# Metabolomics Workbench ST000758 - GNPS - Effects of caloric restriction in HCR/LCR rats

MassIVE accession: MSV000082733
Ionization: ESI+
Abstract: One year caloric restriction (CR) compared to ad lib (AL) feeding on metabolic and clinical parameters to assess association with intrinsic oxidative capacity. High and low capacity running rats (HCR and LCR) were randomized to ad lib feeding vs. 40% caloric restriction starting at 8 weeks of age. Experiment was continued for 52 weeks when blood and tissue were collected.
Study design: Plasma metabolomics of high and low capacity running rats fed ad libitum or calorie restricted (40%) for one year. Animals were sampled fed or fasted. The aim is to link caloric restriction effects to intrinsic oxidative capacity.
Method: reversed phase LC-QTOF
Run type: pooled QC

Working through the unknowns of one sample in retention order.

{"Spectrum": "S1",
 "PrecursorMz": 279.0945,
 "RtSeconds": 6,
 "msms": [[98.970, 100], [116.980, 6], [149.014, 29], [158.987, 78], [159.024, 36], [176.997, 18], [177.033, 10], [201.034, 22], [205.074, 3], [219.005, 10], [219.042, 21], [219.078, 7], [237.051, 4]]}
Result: Best ion formula, uncertain: C18H16OP+. This scan alone may not settle the call. Some main peaks are unassigned, so the spectrum may be mixed.

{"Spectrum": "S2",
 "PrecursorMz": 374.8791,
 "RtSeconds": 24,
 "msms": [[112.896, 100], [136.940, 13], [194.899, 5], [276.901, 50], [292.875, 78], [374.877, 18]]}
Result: Likely inorganic or metal-containing ion.

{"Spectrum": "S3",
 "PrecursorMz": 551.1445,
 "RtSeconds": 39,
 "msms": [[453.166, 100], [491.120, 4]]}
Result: Formula candidates: C22H33O12P2+ (score 0.41, explains 77%).

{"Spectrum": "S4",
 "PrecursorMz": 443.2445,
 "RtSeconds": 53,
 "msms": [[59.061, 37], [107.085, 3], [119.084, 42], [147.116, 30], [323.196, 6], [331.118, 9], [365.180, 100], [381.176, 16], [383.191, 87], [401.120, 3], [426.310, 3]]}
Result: Small ions: 147.116 C11H15+, 59.061 C2H7N2+.

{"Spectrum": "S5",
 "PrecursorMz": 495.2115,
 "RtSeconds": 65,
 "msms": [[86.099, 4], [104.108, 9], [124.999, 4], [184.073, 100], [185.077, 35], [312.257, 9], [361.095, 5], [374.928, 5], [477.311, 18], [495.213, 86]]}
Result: Formula candidates: C27H31N2O7+ (score 0.11, explains 56%).

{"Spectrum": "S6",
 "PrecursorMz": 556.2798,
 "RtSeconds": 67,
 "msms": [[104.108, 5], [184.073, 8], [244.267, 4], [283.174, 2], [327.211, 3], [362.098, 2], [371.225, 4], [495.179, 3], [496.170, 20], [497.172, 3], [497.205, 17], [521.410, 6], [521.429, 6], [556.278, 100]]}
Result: Small ions: 104.108 C5H14NO+.

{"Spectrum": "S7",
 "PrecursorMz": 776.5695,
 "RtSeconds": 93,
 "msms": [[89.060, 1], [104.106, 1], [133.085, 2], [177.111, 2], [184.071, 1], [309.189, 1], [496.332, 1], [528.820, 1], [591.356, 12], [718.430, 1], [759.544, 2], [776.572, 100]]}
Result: C38H82NO14+; most likely C38H78O14 as [M+NH4]+. No structure assigned. Likely class: Organooxygen compounds.
Chance of each structure for C38H78O14 [M+NH4]+: CCCCCCCCCCCCOCCOCCOCCOCCOCCOCCOCCOCCOCCOCCOCCOCCOCCO (0.21); none of these (0.79)
Peaks: m/z 89.060 C4H9O2+; m/z 133.085 C6H13O3+; m/z 591.356 C26H55O14+; m/z 759.544 C38H79O14+ (NH3 lost); m/z 776.572 C38H82NO14+ (precursor)

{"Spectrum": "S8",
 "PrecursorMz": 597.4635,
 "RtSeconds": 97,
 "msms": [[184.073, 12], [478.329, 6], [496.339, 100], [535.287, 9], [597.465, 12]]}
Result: Best ion formula, uncertain: C30H65N2O9+. Another ion of the same compound would help confirm this.

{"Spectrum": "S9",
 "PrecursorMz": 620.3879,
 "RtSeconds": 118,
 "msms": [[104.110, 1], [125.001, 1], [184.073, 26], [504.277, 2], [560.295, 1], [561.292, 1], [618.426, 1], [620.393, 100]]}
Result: Best ion formula, uncertain: C31H59NO9P+. This scan alone may not settle the call.
Peaks: m/z 184.073 C5H15NO4P+; m/z 620.393 C31H59NO9P+ (precursor)

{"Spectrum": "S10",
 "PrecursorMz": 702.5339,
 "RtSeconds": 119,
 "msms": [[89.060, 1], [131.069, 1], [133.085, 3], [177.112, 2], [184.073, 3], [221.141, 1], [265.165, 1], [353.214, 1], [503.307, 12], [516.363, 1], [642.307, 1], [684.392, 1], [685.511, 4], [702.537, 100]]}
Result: Best ion formula, uncertain: C35H76NO12+.
Chance of each structure for C35H72O12 [M+NH4]+: CCCCCCCCCCCCCOCCOCCOCCOCCOCCOCCOCCOCCOCCOCCOCCO (0.13); CCCCCCCCCCCC(C)OCCOCCOCCOCCOCCOCCOCCOCCOCCOCCOCCO (in silico) (0.08); none of these (0.79)
Peaks: m/z 89.060 C4H9O2+; m/z 177.112 C8H17O4+; m/z 184.073 C9H12O4+•; m/z 265.165 C12H25O6+; m/z 503.307 C22H47O12+; m/z 685.511 C35H73O12+ (NH3 lost); m/z 702.537 C35H76NO12+ (precursor)

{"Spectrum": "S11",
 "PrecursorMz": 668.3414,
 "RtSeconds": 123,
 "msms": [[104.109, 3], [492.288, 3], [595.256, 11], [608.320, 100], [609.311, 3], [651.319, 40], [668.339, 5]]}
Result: Mass differences fit C2H4O2 to 608.320. Formula candidates: C37H50NO10+ (score 0.10, explains 79%).

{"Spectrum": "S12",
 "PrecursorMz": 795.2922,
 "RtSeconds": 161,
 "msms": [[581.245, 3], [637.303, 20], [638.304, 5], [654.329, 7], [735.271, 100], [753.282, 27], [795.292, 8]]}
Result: Mass differences fit C2H2O to 753.282, C2H4O2 to 735.271.

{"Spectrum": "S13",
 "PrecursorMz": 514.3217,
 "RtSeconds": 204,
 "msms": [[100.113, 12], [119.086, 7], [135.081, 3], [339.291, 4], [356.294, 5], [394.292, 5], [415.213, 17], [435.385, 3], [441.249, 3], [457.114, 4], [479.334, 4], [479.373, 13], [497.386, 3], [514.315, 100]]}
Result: Small ions: 119.086 C9H11+, 100.113 C6H14N+.

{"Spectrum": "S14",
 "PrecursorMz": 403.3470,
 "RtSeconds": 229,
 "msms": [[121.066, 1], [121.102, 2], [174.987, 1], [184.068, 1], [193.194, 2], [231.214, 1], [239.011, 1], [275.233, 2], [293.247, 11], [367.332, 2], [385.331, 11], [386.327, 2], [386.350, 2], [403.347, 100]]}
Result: Small ions: 121.102 C9H13+.

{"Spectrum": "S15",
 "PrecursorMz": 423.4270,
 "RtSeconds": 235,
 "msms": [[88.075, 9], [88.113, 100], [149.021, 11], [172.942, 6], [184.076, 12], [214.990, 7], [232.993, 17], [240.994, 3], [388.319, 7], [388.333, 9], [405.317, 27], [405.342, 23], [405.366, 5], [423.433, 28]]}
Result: Small ions: 88.113 C5H14N+, 88.075 C4H10NO+.
